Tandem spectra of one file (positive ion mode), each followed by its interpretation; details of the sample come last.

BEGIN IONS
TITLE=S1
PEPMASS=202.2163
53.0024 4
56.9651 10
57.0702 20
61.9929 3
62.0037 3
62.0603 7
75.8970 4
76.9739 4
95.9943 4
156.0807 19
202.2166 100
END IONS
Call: Likely formula C12H27NO ([M+H]+, ion C12H28NO+). Observed at 552 s.

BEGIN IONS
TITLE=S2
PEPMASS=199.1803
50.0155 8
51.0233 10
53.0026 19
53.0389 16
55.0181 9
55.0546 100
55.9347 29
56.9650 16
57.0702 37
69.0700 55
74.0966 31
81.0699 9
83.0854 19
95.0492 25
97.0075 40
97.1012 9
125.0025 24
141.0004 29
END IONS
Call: Likely formula C11H22N2O ([M+H]+, ion C11H23N2O+). Observed at 444 s.
Fragment ions: 51.0233 = C4H3+; 53.0026 = C3HO+; 53.0389 = C4H5+; 55.0181 = C3H3O+; 55.0546 = C4H7+; 57.0702 = C4H9+; 69.0700 = C5H9+; 74.0966 = C4H12N+; 81.0699 = C6H9+; 83.0854 = C6H11+; 95.0492 = C6H7O+; 97.1012 = C7H13+

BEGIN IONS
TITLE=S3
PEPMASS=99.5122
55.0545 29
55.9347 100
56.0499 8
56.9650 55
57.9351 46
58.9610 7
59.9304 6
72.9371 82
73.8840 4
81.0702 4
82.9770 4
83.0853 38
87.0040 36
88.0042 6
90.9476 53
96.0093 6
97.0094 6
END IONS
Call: No confident formula. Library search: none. Observed at 544 s.

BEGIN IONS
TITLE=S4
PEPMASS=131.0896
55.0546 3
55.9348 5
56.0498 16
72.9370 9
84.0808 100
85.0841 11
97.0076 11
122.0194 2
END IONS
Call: Likely formula C6H11NO2 ([M+H]+, ion C6H12NO2+). Likely class: Carboxylic acids and derivatives. The selected precursor is its M+1 isotope peak. Observed at 95 s.

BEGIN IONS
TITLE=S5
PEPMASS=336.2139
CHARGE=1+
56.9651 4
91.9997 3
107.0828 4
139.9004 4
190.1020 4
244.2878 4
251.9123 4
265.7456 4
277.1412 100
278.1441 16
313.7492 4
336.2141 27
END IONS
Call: Tentatively the lipid CAR 10:1 (C17H31NO4, [M+Na]+). This ion alone may not settle the call. Observed at 558 s.
Fragment ions: 277.1412 = C14H22NaO4+ (C3H9N lost); 336.2141 = C17H31NNaO4+ precursor

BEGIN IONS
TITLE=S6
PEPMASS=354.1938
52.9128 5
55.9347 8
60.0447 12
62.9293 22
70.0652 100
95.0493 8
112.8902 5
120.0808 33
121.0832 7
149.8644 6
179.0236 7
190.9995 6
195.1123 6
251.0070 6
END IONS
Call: Small ions: 120.0808 C8H10N+, 95.0493 C6H7O+, 70.0652 C4H8N+, 60.0447 C2H6NO+. Often a marker: 120.0808 (phenylalanine immonium), 70.0652 (proline immonium); isomers are possible. Ranked ion formulas (unconfirmed): C18H29ClN3O2+ (score 0.12, explains 55%). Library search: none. Observed at 341 s.

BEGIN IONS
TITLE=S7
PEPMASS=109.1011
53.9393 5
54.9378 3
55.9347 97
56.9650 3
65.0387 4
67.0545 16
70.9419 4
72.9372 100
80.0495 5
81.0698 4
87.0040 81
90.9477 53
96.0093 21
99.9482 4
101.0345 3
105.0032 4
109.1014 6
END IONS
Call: Ion formula probably C8H13+. This spectrum alone may not be enough to confirm it. Much of the strong signal is not assigned to this ion. Observed at 456 s.

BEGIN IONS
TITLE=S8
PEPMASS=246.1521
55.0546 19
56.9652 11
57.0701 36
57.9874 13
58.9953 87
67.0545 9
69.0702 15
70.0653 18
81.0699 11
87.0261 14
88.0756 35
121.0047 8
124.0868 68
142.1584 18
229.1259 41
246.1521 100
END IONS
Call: Likely 2-octyl-1,3-thiazolidine-4-carboxylic acid, CCCCCCCCC1NC(C(=O)O)CS1 (C12H23NO2S, [M+H]+). Observed at 553 s.
Candidates for C12H23NO2S [M+H]+, with the chance of each: 2-octyl-1,3-thiazolidine-4-carboxylic acid, CCCCCCCCC1NC(C(=O)O)CS1 76%; not listed 24%
Fragment ions: 55.0546 = C4H7+; 57.0701 = C4H9+ from *CCCC; 58.9953 = C2H3S+; 67.0545 = C5H7+; 69.0702 = C5H9+; 70.0653 = C4H8N+; 81.0699 = C6H9+; 87.0261 = C4H7S+; 88.0756 = C4H10NO+; 142.1584 = C9H20N+; 229.1259 = C12H21O2S+ (NH3 lost); 246.1521 = C12H24NO2S+ precursor

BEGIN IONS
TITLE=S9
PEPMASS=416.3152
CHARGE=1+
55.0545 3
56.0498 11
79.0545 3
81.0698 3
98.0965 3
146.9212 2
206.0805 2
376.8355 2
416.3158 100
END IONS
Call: Likely formula C26H41NO3 ([M+H]+, ion C26H42NO3+). Observed at 467 s.
Fragment ions: 55.0545 = C4H7+; 56.0498 = C3H6N+; 79.0545 = C6H7+; 81.0698 = C6H9+; 98.0965 = C6H12N+; 206.0805 = C11H12NO3+; 416.3158 = C26H42NO3+ precursor

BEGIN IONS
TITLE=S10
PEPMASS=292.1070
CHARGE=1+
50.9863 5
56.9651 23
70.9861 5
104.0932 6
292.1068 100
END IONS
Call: The ion is C14H20ClNNaO2+. This ion alone may not settle the call. Observed at 583 s.

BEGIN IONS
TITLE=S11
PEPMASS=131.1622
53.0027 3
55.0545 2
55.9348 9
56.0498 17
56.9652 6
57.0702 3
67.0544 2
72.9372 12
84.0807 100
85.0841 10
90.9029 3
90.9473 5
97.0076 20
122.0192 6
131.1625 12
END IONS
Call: Ion formula probably C8H20N+. The selected precursor is its M+1 isotope peak. Observed at 94 s.

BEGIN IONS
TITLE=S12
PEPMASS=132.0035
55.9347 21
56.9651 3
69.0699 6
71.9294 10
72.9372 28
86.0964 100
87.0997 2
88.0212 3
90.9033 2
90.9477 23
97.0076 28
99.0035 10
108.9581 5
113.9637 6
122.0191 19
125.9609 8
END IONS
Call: No confident formula. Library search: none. Observed at 139 s.

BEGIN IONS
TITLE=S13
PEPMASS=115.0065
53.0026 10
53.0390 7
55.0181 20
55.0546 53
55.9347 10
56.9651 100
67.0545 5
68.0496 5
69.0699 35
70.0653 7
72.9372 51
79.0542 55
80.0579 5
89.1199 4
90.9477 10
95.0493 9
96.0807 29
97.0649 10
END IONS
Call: No confident formula. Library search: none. Observed at 106 s.

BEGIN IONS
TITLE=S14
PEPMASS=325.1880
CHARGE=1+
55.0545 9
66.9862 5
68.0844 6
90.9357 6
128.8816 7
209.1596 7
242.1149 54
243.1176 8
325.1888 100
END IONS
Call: Ion formula probably C18H26N2NaO2+. A better scan would help confirm this. Observed at 209 s.
Fragment ions: 55.0545 = C4H7+; 242.1149 = C13H17NNaO2+ (C5H9N lost); 325.1888 = C18H26N2NaO2+ precursor

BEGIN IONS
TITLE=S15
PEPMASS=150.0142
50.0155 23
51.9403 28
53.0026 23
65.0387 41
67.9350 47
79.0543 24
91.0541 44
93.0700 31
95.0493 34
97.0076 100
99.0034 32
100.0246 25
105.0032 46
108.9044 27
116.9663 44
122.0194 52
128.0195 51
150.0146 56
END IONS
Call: Mass differences fit CO to 122.0194. No confident formula. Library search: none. Observed at 480 s.

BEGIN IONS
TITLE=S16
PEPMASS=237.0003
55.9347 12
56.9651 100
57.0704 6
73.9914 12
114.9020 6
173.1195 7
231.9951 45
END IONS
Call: Likely inorganic or metal-containing ion. Observed at 130 s.

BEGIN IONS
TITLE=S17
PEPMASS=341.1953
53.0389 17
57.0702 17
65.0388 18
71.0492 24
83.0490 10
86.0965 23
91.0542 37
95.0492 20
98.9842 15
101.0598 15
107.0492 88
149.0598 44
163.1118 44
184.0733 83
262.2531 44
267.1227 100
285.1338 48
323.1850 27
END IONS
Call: Mass differences fit H2O to 323.1850, C4H8 to 285.1338. Small ions: 163.1118 C11H15O+, 107.0492 C7H7O+, 101.0598 C5H9O2+, 95.0492 C6H7O+, 91.0542 C7H7+, 86.0965 C5H12N+, 83.0490 C5H7O+, 71.0492 C4H7O+, 65.0388 C5H5+, 57.0702 C4H9+, 53.0389 C4H5+. Often a marker: 91.0542 (benzyl or tropylium); isomers are possible. No confident formula. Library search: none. Observed at 633 s.

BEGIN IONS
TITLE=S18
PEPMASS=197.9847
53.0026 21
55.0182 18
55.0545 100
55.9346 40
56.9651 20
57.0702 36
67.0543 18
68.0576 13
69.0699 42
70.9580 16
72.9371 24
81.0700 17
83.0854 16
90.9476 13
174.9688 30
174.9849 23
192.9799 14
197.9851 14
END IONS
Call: Mass differences fit C2H8NO4P to 56.9651. Small ions: 55.0182 C3H3O+. No confident formula. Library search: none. Observed at 107 s.

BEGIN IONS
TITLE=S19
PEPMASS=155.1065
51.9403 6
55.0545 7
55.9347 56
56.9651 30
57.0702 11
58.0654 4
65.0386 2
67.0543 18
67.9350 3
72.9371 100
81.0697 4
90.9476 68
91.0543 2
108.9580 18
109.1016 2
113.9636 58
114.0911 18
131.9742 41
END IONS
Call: Ion formula probably C9H15O2+. Much of the strong signal is not assigned to this ion. Observed at 454 s.

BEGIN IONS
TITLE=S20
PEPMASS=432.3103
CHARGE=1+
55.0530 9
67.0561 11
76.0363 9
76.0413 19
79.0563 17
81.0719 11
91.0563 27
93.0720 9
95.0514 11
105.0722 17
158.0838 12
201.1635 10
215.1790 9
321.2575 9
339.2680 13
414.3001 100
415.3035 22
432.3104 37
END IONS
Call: The ion is C26H42NO4+. Observed at 603 s.

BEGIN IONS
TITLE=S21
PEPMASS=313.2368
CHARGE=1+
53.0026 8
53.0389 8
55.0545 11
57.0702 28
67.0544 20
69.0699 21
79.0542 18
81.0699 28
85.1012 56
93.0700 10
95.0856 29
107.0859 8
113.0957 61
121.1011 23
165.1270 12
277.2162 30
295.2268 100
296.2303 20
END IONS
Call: The ion is C18H33O4+. A better scan would help confirm this. Observed at 570 s.
Candidates for C18H32O4 [M+H]+, with the chance of each: CCCCCC(=O)CCCC(=O)CCCCCCCC(=O)O (in silico) 6%; not listed 94%
Fragment ions: 53.0026 = C3HO+; 53.0389 = C4H5+; 55.0545 = C4H7+; 57.0702 = C4H9+; 67.0544 = C5H7+; 69.0699 = C5H9+; 79.0542 = C6H7+; 81.0699 = C6H9+; 85.1012 = C6H13+; 93.0700 = C7H9+; 95.0856 = C7H11+; 107.0859 = C8H11+; 113.0957 = C7H13O+; 121.1011 = C9H13+; 165.1270 = C11H17O+; 277.2162 = C18H29O2+ (2 H2O lost); 295.2268 = C18H31O3+ (H2O lost)

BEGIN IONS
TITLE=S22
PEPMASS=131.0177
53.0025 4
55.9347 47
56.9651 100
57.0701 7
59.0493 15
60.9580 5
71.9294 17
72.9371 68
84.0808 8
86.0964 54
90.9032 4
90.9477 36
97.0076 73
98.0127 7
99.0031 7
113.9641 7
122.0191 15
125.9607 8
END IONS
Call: Small ions: 59.0493 C3H7O+. No confident formula. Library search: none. Observed at 111 s.

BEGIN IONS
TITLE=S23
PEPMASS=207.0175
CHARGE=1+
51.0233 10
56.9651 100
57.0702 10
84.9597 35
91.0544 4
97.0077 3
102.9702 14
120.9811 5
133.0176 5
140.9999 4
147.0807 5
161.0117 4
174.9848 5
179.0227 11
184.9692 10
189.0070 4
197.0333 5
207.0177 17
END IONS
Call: Probably not a sample metabolite as such: calcium adduct ion, CaC5H11O6+. Observed at 133 s.

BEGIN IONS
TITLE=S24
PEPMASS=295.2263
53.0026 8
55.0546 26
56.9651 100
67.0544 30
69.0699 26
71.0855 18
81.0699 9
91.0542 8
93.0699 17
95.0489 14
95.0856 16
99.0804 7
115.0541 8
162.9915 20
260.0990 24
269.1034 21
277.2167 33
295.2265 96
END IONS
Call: The ion is C18H31O3+. Observed at 615 s.
Fragment ions: 53.0026 = C3HO+; 55.0546 = C4H7+; 67.0544 = C5H7+; 69.0699 = C5H9+; 71.0855 = C5H11+; 81.0699 = C6H9+; 91.0542 = C7H7+; 93.0699 = C7H9+; 95.0489 = C6H7O+; 95.0856 = C7H11+; 99.0804 = C6H11O+; 115.0541 = C9H7+; 277.2167 = C18H29O2+ (H2O lost); 295.2265 = C18H31O3+ precursor

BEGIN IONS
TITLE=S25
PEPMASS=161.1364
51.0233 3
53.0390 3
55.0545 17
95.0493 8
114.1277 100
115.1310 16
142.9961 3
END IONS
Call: The ion is C8H18NO2+. Likely class: Carboxylic acids and derivatives. The selected precursor is its M+1 isotope peak. Observed at 335 s.

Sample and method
Organism: Homo sapiens
MS platform: Q Exactive
Study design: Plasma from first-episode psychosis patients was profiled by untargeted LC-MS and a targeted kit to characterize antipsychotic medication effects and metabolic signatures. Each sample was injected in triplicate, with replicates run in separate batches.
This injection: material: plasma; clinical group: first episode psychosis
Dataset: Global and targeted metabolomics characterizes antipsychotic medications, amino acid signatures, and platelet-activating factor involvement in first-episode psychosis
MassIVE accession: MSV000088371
